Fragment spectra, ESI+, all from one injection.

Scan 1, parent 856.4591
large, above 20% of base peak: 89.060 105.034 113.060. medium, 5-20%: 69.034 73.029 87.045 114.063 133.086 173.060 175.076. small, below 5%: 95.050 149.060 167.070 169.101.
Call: Low-mass fragments fit 89.060 C4H9O2+, 87.045 C4H7O2+, 73.029 C3H5O2+. Often a marker: 89.060 (polyethylene glycol unit); isomers are possible. tR 1359 s.

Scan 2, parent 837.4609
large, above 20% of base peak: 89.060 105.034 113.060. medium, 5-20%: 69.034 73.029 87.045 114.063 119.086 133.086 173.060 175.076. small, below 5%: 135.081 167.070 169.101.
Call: Tentative composition C44H69O15+. tR 1359 s.
Peak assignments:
- 69.034 C4H5O+
- 73.029 C3H5O2+
- 87.045 C4H7O2+
- 89.060 C4H9O2+
- 105.034 C7H5O+
- 113.060 C6H9O2+
- 119.086 C9H11+
- 175.076 C11H11O2+

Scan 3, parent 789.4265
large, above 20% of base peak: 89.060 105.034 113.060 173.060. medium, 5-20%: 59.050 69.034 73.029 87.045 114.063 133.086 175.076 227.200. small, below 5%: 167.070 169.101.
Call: Low-mass fragments fit 89.060 C4H9O2+, 87.045 C4H7O2+, 73.029 C3H5O2+, 59.050 C3H7O+. Often a marker: 89.060 (polyethylene glycol unit); isomers are possible. tR 1359 s.

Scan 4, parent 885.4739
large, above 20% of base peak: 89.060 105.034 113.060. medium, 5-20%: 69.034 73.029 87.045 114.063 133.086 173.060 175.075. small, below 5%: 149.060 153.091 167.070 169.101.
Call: Low-mass fragments fit 89.060 C4H9O2+, 87.045 C4H7O2+, 73.029 C3H5O2+. Often a marker: 89.060 (polyethylene glycol unit); isomers are possible. tR 1359 s.

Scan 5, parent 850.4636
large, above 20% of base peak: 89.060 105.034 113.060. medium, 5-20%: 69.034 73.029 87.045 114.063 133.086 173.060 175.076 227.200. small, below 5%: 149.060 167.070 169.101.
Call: Low-mass fragments fit 89.060 C4H9O2+, 87.045 C4H7O2+, 73.029 C3H5O2+. Often a marker: 89.060 (polyethylene glycol unit); isomers are possible. tR 1359 s.

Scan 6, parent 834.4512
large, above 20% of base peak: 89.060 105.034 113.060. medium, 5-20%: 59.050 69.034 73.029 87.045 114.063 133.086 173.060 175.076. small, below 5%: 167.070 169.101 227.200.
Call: Low-mass fragments fit 89.060 C4H9O2+, 87.045 C4H7O2+, 73.029 C3H5O2+, 59.050 C3H7O+. Often a marker: 89.060 (polyethylene glycol unit); isomers are possible. tR 1360 s.

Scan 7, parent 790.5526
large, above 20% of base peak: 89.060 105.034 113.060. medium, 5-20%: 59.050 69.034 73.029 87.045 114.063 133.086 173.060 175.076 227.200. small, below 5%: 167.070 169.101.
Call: Tentative composition C38H80NO15+. tR 1360 s.
Peak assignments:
- 59.050 C3H7O+
- 69.034 C4H5O+
- 73.029 C3H5O2+
- 87.045 C4H7O2+
- 89.060 C4H9O2+
- 105.034 C7H5O+
- 113.060 C6H9O2+
- 175.076 C11H11O2+
- 227.200 C14H27O2+
Chance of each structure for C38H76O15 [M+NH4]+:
- 0.49 CCCCCCCCCCCC(=O)OCCOCCOCCOCCOCCOCCOCCOCCOCCOCCOCCOCCOCCO
- 0.51 not listed

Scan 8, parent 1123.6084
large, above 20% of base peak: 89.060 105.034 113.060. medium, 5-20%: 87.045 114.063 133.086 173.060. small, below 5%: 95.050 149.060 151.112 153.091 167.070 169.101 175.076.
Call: Low-mass fragments fit 89.060 C4H9O2+, 87.045 C4H7O2+. Often a marker: 89.060 (polyethylene glycol unit); isomers are possible. tR 1360 s.

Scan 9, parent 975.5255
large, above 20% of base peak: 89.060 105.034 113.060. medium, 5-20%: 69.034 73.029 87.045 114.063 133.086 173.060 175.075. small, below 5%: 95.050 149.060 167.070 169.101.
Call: Low-mass fragments fit 89.060 C4H9O2+, 87.045 C4H7O2+, 73.029 C3H5O2+. Often a marker: 89.060 (polyethylene glycol unit); isomers are possible. tR 1360 s.

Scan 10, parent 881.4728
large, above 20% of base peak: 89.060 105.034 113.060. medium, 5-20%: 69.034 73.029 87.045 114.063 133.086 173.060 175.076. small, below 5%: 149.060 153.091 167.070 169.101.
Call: Low-mass fragments fit 89.060 C4H9O2+, 87.045 C4H7O2+, 73.029 C3H5O2+. Often a marker: 89.060 (polyethylene glycol unit); isomers are possible. tR 1362 s.

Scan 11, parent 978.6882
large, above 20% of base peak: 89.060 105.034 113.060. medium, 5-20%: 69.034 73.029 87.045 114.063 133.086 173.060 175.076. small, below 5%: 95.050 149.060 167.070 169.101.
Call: Low-mass fragments fit 89.060 C4H9O2+, 87.045 C4H7O2+, 73.029 C3H5O2+. Often a marker: 89.060 (polyethylene glycol unit); isomers are possible. tR 1362 s.

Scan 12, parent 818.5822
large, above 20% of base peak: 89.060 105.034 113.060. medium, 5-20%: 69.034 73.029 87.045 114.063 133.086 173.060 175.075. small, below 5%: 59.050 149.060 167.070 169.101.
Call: Low-mass fragments fit 89.060 C4H9O2+, 87.045 C4H7O2+, 73.029 C3H5O2+. Often a marker: 89.060 (polyethylene glycol unit); isomers are possible. tR 1362 s.

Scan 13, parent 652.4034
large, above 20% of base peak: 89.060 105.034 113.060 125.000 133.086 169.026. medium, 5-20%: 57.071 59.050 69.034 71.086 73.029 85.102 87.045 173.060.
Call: Low-mass fragments fit 89.060 C4H9O2+, 87.045 C4H7O2+, 85.102 C6H13+, 73.029 C3H5O2+, 71.086 C5H11+, 59.050 C3H7O+, 57.071 C4H9+. Often a marker: 89.060 (polyethylene glycol unit); isomers are possible. tR 1363 s.

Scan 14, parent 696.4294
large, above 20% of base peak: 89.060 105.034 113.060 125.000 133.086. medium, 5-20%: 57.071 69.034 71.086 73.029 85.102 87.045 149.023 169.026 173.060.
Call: Low-mass fragments fit 89.060 C4H9O2+, 87.045 C4H7O2+, 85.102 C6H13+, 73.029 C3H5O2+, 71.086 C5H11+, 57.071 C4H9+. Often a marker: 89.060 (polyethylene glycol unit); isomers are possible. tR 1364 s.

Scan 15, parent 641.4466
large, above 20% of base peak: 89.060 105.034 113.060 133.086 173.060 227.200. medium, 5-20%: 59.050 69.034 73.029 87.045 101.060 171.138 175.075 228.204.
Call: Tentative composition C32H65O12+. tR 1364 s.
Peak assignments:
- 59.050 C3H7O+
- 69.034 C4H5O+
- 73.029 C3H5O2+
- 87.045 C4H7O2+
- 89.060 C4H9O2+
- 101.060 C5H9O2+
- 105.034 C7H5O+
- 113.060 C6H9O2+
- 171.138 C10H19O2+
- 175.075 C11H11O2+
- 227.200 C14H27O2+
Chance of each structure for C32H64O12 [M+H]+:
- 0.20 CCCCCCCCCCCC(=O)OCCOCCOCCOCCOCCOCCOCCOCCOCCOCCO
- 0.80 not listed

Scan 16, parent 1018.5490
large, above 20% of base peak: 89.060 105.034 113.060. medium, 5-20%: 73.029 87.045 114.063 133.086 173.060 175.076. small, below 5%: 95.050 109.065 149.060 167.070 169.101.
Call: Low-mass fragments fit 89.060 C4H9O2+, 87.045 C4H7O2+, 73.029 C3H5O2+. Often a marker: 89.060 (polyethylene glycol unit); isomers are possible. tR 1364 s.

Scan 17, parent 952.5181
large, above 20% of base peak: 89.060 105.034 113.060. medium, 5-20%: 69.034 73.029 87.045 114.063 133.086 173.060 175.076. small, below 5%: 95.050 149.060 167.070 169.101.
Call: Tentative composition C49H78NO17+. tR 1365 s.
Peak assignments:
- 69.034 C4H5O+
- 73.029 C3H5O2+
- 87.045 C4H7O2+
- 89.060 C4H9O2+
- 105.034 C7H5O+
- 113.060 C6H9O2+
- 167.070 C9H11O3+
- 175.076 C11H11O2+

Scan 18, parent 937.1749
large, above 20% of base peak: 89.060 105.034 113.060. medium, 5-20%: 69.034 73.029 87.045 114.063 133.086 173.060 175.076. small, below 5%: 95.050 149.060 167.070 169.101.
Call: Low-mass fragments fit 89.060 C4H9O2+, 87.045 C4H7O2+, 73.029 C3H5O2+. Often a marker: 89.060 (polyethylene glycol unit); isomers are possible. tR 1365 s.

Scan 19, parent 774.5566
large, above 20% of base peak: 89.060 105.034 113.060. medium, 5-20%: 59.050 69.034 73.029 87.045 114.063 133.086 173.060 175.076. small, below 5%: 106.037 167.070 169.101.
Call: Low-mass fragments fit 89.060 C4H9O2+, 87.045 C4H7O2+, 73.029 C3H5O2+, 59.050 C3H7O+. Often a marker: 89.060 (polyethylene glycol unit); isomers are possible. tR 1365 s.

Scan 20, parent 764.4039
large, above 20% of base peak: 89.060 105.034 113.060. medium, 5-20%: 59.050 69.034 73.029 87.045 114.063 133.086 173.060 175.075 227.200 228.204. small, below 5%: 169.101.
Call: Low-mass fragments fit 89.060 C4H9O2+, 87.045 C4H7O2+, 73.029 C3H5O2+, 59.050 C3H7O+. Often a marker: 89.060 (polyethylene glycol unit); isomers are possible. tR 1366 s.

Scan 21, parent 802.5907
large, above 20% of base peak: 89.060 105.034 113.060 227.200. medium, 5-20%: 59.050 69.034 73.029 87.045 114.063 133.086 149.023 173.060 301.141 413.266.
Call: Low-mass fragments fit 89.060 C4H9O2+, 87.045 C4H7O2+, 73.029 C3H5O2+, 59.050 C3H7O+. Often a marker: 89.060 (polyethylene glycol unit); isomers are possible. tR 1367 s.

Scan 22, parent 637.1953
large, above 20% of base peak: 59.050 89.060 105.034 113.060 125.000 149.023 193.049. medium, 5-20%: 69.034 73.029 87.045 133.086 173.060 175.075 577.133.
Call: Low-mass fragments fit 89.060 C4H9O2+, 87.045 C4H7O2+, 73.029 C3H5O2+, 59.050 C3H7O+. Often a marker: 89.060 (polyethylene glycol unit); isomers are possible. tR 1368 s.

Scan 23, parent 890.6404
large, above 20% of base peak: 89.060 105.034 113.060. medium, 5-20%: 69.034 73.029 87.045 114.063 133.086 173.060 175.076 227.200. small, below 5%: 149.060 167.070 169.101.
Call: Low-mass fragments fit 89.060 C4H9O2+, 87.045 C4H7O2+, 73.029 C3H5O2+. Often a marker: 89.060 (polyethylene glycol unit); isomers are possible. tR 1368 s.

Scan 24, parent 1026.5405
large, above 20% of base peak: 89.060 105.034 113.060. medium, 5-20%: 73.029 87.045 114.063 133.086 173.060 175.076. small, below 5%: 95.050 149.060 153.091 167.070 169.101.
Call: Low-mass fragments fit 89.060 C4H9O2+, 87.045 C4H7O2+, 73.029 C3H5O2+. Often a marker: 89.060 (polyethylene glycol unit); isomers are possible. tR 1369 s.

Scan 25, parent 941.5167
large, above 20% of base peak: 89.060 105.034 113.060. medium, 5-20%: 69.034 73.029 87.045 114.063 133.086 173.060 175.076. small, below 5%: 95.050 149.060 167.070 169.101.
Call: Low-mass fragments fit 89.060 C4H9O2+, 87.045 C4H7O2+, 73.029 C3H5O2+. Often a marker: 89.060 (polyethylene glycol unit); isomers are possible. tR 1369 s.

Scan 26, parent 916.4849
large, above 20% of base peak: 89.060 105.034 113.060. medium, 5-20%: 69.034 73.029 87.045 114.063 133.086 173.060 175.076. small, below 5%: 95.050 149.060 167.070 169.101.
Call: Low-mass fragments fit 89.060 C4H9O2+, 87.045 C4H7O2+, 73.029 C3H5O2+. Often a marker: 89.060 (polyethylene glycol unit); isomers are possible. tR 1370 s.

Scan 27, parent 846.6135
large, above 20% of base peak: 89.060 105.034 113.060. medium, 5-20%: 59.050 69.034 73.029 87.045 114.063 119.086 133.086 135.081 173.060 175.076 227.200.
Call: Low-mass fragments fit 89.060 C4H9O2+, 87.045 C4H7O2+, 73.029 C3H5O2+, 59.050 C3H7O+. Often a marker: 89.060 (polyethylene glycol unit); isomers are possible. tR 1370 s.

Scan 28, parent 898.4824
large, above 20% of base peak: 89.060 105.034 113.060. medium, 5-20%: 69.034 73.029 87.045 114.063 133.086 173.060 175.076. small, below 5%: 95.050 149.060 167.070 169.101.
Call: Low-mass fragments fit 89.060 C4H9O2+, 87.045 C4H7O2+, 73.029 C3H5O2+. Often a marker: 89.060 (polyethylene glycol unit); isomers are possible. tR 1370 s.

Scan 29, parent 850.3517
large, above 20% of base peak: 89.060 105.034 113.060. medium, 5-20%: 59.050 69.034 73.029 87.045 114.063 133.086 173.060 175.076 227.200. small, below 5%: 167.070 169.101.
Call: Low-mass fragments fit 89.060 C4H9O2+, 87.045 C4H7O2+, 73.029 C3H5O2+, 59.050 C3H7O+. Often a marker: 89.060 (polyethylene glycol unit); isomers are possible. tR 1370 s.

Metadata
Species: Theonella swinhoei
Mass spectrometer: Q Exactive
Strain: yellow chemotype
Dataset: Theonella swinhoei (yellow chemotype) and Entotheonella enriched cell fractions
